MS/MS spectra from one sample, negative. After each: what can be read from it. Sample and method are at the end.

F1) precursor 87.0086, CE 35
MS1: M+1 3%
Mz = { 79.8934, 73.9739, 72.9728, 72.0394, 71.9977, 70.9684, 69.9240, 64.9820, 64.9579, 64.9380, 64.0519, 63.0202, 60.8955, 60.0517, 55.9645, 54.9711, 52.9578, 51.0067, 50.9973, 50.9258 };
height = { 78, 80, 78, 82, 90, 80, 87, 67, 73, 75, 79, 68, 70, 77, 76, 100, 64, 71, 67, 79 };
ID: Reads as inorganic or metal-containing ion. Estimated probability 0.65. Observed at 0.4 min.

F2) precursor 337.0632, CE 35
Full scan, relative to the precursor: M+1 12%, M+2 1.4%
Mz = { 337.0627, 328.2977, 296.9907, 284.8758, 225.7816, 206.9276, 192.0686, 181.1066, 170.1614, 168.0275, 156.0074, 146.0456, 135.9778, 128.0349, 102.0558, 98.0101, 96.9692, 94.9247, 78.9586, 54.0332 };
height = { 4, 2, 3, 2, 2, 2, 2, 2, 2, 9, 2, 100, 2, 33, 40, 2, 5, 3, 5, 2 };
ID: Reads as inorganic or metal-containing ion. This scan alone may not settle the call. Estimated probability 0.78. Observed at 0.7 min.

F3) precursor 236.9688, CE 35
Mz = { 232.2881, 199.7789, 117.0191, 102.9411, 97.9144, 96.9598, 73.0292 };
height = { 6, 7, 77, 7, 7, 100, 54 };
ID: No annotation. Observed at 2.2 min.

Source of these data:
Species: Vibrio cholerae
MS platform: Thermo Fusion Orbitrap
Strain: N16961 background
Method: rp neg
Material: bacterial cells
This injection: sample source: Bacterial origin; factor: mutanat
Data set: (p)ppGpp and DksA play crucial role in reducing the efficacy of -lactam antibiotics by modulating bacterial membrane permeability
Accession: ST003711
